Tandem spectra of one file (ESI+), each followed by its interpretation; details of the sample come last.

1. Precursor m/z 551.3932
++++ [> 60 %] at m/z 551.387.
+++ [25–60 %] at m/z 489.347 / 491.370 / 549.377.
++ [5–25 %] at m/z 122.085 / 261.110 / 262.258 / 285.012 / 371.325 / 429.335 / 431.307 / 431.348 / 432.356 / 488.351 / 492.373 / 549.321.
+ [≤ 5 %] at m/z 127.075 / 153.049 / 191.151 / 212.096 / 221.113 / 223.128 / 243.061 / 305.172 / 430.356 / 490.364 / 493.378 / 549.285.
Precursor loses C2H4O2 to 491.370, C6H12O6 to 371.325. Formula: undetermined. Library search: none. Retention 12.3 min.

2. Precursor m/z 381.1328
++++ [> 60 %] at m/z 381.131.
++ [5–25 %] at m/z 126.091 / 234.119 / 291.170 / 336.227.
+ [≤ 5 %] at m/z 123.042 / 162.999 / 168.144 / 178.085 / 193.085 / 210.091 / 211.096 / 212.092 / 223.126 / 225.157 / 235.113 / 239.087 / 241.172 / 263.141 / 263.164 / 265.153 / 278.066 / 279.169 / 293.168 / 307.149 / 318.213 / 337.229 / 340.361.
Tentative composition C17H21N2O8+. This spectrum alone may not be enough to confirm it. Retention 12.6 min.

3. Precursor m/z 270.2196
++++ [> 60 %] at m/z 225.159 [C12H21N2O2+ (loss of C2H7N)].
+++ [25–60 %] at m/z 168.103 [C9H14NO2+ (loss of C5H14N2)] / 226.147.
++ [5–25 %] at m/z 98.057 / 126.090 [C7H12NO+ (loss of C7H16N2O)] / 140.109 / 141.090 [C8H13O2+ (loss of C6H15N3)] / 167.115 / 169.111 / 179.120 / 207.149 [C12H19N2O+ (loss of C2H9NO)] / 224.132 / 227.147 / 270.218 [C14H28N3O2+ (precursor)].
+ [≤ 5 %] at m/z 99.064 / 105.070 / 114.087 / 121.105 / 124.102 / 133.088 / 141.113 / 157.106 / 164.110 / 169.086 / 195.139 / 197.151 / 208.156 / 268.163.
Tentative composition C14H28N3O2+. (p = 0.86). Retention 12.8 min.

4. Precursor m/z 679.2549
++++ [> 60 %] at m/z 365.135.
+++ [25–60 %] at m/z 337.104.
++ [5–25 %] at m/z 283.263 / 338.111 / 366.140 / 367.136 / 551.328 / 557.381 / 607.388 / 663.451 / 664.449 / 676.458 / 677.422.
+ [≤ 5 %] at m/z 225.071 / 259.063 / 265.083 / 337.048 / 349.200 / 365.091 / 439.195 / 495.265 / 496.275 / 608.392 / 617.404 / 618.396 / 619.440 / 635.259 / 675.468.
Tentative formulas, best first: C40H39O10+ 0.12. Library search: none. Retention 12.8 min.

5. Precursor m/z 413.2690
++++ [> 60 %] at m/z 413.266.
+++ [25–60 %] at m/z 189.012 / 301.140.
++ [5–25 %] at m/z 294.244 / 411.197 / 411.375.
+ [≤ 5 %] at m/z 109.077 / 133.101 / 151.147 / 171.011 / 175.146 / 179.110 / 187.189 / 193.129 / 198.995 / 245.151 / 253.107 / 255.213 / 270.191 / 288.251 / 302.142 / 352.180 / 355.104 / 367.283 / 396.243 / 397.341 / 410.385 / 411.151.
[M+Na]+ of C24H38O4; a weak lead is Dioctyl Phthalate, CCCCCCCCOC(=O)c1ccccc1C(=O)OCCCCCCCC or something close to it. Retention 12.9 min.

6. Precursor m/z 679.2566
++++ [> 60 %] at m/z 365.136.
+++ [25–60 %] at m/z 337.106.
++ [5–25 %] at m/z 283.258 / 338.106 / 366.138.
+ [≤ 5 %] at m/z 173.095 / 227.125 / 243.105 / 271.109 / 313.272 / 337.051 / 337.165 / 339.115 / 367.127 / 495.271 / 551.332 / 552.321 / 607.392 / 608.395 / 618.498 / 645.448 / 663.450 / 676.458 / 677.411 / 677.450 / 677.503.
Formula: undetermined. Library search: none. Retention 13.1 min.

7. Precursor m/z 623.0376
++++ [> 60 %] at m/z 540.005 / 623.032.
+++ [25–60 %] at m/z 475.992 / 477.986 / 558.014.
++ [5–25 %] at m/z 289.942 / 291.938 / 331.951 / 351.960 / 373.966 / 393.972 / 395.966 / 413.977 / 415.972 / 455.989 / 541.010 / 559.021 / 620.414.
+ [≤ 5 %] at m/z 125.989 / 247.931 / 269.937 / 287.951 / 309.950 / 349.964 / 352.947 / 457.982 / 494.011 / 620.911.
Likely inorganic or metal-containing ion. A better scan would help confirm this. (p = 0.71). Retention 14.4 min.

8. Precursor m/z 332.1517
++++ [> 60 %] at m/z 149.059 [C9H9O2+ (loss of C9H13NO3)].
++ [5–25 %] at m/z 105.031 / 105.052 / 150.061.
+ [≤ 5 %] at m/z 106.041 / 113.028 / 160.988 / 190.867 / 200.845 / 201.946 / 229.008 / 229.987 / 230.887 / 233.205 / 269.889 / 295.822 / 314.968 / 328.933.
Likely Diethylene glycol dibenzoate, O=C(OCCOCCOC(=O)c1ccccc1)c1ccccc1 (C18H18O5, [M+NH4]+). A better scan would help confirm this. (p = 0.74). Retention 14.9 min.
Chance of each structure for C18H18O5 [M+NH4]+: Diethylene glycol dibenzoate, O=C(OCCOCCOC(=O)c1ccccc1)c1ccccc1 0.74; something else 0.26

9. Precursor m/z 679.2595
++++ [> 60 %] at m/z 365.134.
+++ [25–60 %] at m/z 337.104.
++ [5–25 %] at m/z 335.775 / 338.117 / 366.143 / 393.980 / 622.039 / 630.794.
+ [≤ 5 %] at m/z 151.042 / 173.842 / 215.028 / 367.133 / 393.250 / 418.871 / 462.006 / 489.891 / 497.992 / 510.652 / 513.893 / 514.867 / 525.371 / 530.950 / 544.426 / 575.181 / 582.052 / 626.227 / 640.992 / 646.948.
Tentative formulas, best first: C33H43O15+ 0.36. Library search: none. Retention 15.1 min.

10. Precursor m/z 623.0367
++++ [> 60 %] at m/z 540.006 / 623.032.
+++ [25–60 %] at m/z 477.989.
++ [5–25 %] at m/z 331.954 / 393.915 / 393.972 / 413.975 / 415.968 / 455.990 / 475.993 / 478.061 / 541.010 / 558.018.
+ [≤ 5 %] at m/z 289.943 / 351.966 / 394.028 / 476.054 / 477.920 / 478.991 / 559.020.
Tentative formulas, best first: C22H23O17S2+ 0.10. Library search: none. Retention 15.8 min.

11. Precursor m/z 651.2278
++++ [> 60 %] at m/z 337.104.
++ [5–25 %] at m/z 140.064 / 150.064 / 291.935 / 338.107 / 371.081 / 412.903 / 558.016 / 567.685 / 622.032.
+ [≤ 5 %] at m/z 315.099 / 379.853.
Tentative composition C36H36NaO10+. A better scan would help confirm this. (p = 0.72). Retention 17.2 min.

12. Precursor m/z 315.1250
++++ [> 60 %] at m/z 149.059 [C9H9O2+ (loss of C9H10O3)].
+++ [25–60 %] at m/z 105.033 [C7H5O+].
++ [5–25 %] at m/z 150.062.
+ [≤ 5 %] at m/z 104.984 / 105.059 / 106.040 / 115.142 / 148.847 / 207.030 / 216.968 / 245.068 / 273.895 / 277.918 / 280.864 / 303.003.
Likely Diethylene glycol dibenzoate, O=C(OCCOCCOC(=O)c1ccccc1)c1ccccc1 or a close isomer (C18H18O5, [M+H]+). (p = 0.88). Retention 17.5 min.
Chance of each structure for C18H18O5 [M+H]+: Diethylene glycol dibenzoate, O=C(OCCOCCOC(=O)c1ccccc1)c1ccccc1 0.44; something else 0.56

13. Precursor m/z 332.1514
++++ [> 60 %] at m/z 149.060 [C9H9O2+ (loss of C9H13NO3)].
++ [5–25 %] at m/z 105.035 [C7H5O+] / 150.065.
+ [≤ 5 %] at m/z 106.039.
Likely Diethylene glycol dibenzoate, O=C(OCCOCCOC(=O)c1ccccc1)c1ccccc1 or a close isomer (C18H18O5, [M+NH4]+). Class: Benzene and substituted derivatives. (p = 0.89). Retention 17.9 min.
Chance of each structure for C18H18O5 [M+NH4]+: Diethylene glycol dibenzoate, O=C(OCCOCCOC(=O)c1ccccc1)c1ccccc1 0.49; something else 0.51

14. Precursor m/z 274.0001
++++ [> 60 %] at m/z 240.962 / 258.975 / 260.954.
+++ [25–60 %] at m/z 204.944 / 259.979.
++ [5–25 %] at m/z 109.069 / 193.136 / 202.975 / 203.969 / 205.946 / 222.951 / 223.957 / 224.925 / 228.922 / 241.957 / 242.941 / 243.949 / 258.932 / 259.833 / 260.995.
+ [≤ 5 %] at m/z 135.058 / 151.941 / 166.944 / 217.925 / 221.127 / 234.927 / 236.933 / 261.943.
Likely inorganic or metal-containing ion. (p = 0.80). Retention 18.0 min.

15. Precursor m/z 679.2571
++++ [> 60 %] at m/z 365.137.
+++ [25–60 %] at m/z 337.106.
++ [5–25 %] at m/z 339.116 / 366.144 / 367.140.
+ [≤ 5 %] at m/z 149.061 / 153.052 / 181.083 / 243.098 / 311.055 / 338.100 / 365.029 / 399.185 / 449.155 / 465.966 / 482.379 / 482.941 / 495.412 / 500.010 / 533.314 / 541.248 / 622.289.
Tentative formulas, best first: C31H44NaO15+ 0.11. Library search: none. Retention 18.4 min.

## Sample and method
Organism listed for the study: Colostethus panamansis
Mass spectrometer: maXis
Setting: dorsal skin
Extract: ethyl acetate
Medium: R2A broth
Project: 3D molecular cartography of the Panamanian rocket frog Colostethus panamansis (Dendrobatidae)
